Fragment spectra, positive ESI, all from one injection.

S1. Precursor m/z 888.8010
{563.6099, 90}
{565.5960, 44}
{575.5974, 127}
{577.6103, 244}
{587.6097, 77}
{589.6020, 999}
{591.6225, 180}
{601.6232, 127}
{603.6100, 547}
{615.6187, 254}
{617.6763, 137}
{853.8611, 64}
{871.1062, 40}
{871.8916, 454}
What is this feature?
Best ion formula, uncertain: C56H106NO6+. Elutes at 71.3 min.

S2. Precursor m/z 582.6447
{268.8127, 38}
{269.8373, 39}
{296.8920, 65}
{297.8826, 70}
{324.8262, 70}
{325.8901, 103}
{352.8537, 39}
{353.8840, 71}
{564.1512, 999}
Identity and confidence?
Likely inorganic or metal-containing ion. Elutes at 71.4 min.

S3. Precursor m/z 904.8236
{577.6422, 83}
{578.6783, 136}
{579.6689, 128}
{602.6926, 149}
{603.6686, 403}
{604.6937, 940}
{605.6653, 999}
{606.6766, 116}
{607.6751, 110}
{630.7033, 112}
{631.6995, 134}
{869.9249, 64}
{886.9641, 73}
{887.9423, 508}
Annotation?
Best ion formula, uncertain: C57H108NO6+. The selected precursor is its M+2 isotope peak. Elutes at 71.6 min.

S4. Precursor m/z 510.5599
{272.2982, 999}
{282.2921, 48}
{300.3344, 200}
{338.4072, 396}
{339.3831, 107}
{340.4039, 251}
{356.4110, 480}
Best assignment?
The ion is C34H72NO+. A better scan would help confirm this. Some main peaks are unassigned, so the spectrum may be mixed. Elutes at 71.7 min.

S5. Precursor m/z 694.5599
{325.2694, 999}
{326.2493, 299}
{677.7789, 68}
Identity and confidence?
Best ion formula, uncertain: C47H74NaO2+. The selected precursor is its M+1 isotope peak. Elutes at 71.8 min.

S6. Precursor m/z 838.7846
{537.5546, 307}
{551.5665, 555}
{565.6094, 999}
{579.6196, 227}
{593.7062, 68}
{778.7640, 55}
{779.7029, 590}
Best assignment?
Best ion formula, uncertain: C52H104NO6+. Elutes at 71.9 min.

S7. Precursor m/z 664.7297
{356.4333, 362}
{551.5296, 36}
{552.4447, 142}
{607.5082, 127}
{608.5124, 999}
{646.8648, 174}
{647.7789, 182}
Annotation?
Likely inorganic or metal-containing ion. Elutes at 71.9 min.

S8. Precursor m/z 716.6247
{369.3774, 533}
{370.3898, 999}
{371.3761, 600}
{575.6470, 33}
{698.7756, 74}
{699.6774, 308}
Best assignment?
Best ion formula, uncertain: C49H80NO2+. The selected precursor is its M+2 isotope peak. Elutes at 72.0 min.

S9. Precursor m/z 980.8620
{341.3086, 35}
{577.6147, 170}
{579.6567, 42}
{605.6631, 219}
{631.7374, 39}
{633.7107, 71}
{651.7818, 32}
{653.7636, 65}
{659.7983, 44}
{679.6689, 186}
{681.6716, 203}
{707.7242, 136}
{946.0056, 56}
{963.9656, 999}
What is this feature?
Best ion formula, uncertain: C63H114NO6+. Some main peaks are unassigned, so the spectrum may be mixed. Elutes at 72.1 min.

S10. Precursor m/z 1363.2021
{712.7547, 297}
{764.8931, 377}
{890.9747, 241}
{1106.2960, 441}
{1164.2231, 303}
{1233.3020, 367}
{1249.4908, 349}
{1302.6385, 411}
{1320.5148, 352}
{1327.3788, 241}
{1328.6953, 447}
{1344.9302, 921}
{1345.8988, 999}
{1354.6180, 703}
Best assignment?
The ion is C94H156NO4+. This ion alone may not settle the call. Some main peaks are unassigned, so the spectrum may be mixed. Elutes at 72.3 min.

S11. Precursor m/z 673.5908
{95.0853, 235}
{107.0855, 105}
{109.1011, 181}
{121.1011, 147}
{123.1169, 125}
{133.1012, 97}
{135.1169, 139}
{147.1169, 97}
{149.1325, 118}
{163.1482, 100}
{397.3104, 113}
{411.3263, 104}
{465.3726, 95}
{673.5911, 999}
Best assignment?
Best ion formula, uncertain: C47H77O2+. Elutes at 72.4 min.
Assigned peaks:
- 673.5911 precursor
- 465.3726 C32H49O2+
- 411.3263 C28H43O2+
- 397.3104 C27H41O2+
- 163.1482 C12H19+
- 149.1325 C11H17+
- 147.1169 C11H15+
- 135.1169 C10H15+
- 133.1012 C10H13+
- 123.1169 C9H15+
- 121.1011 C9H13+
- 109.1011 C8H13+
- 107.0855 C8H11+
- 95.0853 C7H11+

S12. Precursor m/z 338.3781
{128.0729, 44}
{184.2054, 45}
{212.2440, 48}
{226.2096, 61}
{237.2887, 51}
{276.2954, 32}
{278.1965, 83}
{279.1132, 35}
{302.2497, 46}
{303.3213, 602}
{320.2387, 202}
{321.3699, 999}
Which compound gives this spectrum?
Best ion formula, uncertain: C23H48N+. A better scan would help confirm this. Elutes at 72.6 min.

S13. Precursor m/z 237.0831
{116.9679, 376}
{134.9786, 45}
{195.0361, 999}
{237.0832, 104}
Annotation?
Probably not a sample metabolite as such: calcium adduct ion, CaC8H21O3S+. Elutes at 72.6 min.

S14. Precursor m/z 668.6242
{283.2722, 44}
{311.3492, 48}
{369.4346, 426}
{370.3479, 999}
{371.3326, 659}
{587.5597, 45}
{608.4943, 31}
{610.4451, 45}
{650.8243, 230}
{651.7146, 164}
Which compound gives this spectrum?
Best ion formula, uncertain: C45H80NO2+. The selected precursor is its M+2 isotope peak. Elutes at 72.8 min.

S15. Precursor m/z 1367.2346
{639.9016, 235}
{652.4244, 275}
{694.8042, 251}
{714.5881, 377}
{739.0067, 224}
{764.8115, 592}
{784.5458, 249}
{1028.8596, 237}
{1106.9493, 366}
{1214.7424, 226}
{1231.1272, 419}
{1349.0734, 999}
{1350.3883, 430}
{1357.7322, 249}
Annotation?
Best ion formula, uncertain: C94H160NO4+. This ion alone may not settle the call. Elutes at 73.1 min.

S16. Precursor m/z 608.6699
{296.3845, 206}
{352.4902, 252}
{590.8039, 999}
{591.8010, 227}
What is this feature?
Likely inorganic or metal-containing ion. A better scan would help confirm this. Elutes at 73.1 min.

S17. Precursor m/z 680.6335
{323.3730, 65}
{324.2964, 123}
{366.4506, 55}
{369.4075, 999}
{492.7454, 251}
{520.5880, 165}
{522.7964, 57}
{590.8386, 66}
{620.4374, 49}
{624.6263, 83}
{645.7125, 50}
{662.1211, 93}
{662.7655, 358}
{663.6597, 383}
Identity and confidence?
Best ion formula, uncertain: C46H82NO2+. Elutes at 73.3 min.

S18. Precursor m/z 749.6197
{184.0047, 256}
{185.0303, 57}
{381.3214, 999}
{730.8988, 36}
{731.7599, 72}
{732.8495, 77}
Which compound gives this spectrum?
Best ion formula, uncertain: C51H82NaO2+. This ion alone may not settle the call. Some main peaks are unassigned, so the spectrum may be mixed. Elutes at 73.3 min.

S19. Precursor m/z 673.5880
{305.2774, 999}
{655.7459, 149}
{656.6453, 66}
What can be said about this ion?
The ion is C45H78NaO2+. A better scan would help confirm this. Some main peaks are unassigned, so the spectrum may be mixed. Elutes at 73.7 min.

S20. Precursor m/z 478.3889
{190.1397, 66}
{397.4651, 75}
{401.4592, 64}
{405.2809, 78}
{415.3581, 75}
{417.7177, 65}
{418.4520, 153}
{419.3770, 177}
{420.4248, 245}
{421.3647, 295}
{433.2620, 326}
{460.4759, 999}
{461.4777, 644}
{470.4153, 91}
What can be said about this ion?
Best ion formula, uncertain: C29H52NO4+. Some main peaks are unassigned, so the spectrum may be mixed. Elutes at 73.8 min.

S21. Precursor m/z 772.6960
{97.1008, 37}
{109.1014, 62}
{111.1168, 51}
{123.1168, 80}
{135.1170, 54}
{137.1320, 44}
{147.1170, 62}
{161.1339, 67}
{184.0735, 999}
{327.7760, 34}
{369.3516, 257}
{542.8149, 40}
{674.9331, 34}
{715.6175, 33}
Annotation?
Small ions: 147.1170 C11H15+, 135.1170 C10H15+, 123.1168 C9H15+, 111.1168 C8H15+, 109.1014 C8H13+. No confident formula. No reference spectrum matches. Elutes at 73.8 min.

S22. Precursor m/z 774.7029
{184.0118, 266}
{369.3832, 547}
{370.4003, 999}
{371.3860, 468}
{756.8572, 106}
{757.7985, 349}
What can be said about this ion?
Best ion formula, uncertain: C53H90NO2+. The selected precursor is its M+2 isotope peak. Elutes at 73.9 min.

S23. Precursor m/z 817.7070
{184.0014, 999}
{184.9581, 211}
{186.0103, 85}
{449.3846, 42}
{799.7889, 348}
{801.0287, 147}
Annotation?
Tentatively the lipid SM 42:1;O2 (C47H95N2O6P, [M+H]+). The selected precursor is its M+2 isotope peak. Elutes at 73.9 min.

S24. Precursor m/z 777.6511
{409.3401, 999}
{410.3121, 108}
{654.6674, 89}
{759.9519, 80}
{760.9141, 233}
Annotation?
Best ion formula, uncertain: C53H86NaO2+. This ion alone may not settle the call. Elutes at 74.0 min.

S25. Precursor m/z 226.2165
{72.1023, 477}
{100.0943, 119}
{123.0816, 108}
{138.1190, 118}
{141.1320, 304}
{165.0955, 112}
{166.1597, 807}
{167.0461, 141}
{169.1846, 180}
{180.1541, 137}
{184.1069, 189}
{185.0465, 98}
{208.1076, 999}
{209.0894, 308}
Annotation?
Best ion formula, uncertain: C14H28NO+. A better scan would help confirm this. Some main peaks are unassigned, so the spectrum may be mixed. Elutes at 74.0 min.

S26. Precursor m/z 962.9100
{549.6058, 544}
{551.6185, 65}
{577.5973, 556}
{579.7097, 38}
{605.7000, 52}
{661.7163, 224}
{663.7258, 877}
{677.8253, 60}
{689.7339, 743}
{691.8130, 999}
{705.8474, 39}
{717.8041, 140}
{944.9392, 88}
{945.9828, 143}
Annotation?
Best ion formula, uncertain: C61H120NO6+. Elutes at 74.1 min.

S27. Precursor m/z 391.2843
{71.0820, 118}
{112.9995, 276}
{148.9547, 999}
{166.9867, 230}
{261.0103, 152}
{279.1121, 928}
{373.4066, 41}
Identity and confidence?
Best ion formula, uncertain: C24H39O4+. A better scan would help confirm this. Some main peaks are unassigned, so the spectrum may be mixed. Elutes at 74.3 min.

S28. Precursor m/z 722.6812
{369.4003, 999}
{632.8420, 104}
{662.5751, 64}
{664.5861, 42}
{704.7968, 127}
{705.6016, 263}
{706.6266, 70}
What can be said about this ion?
Best ion formula, uncertain: C49H88NO2+. A better scan would help confirm this. Some main peaks are unassigned, so the spectrum may be mixed. Elutes at 74.4 min.

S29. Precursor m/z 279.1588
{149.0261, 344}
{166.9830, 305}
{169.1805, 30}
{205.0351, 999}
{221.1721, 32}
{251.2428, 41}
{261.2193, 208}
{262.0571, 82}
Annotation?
The ion is C16H23O4+. A better scan would help confirm this. Some main peaks are unassigned, so the spectrum may be mixed. Elutes at 74.8 min.

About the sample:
Organism or sample type: Homo sapiens
Acquired on: LTQ Orbitrap Velos
This injection: time: 12 h; material: primary lung fibroblasts; method: lipidomics LC-MS/MS, positive mode, HSS T3, LTQ Orbitrap Velos; treatment: icMERS-CoV infection
Study: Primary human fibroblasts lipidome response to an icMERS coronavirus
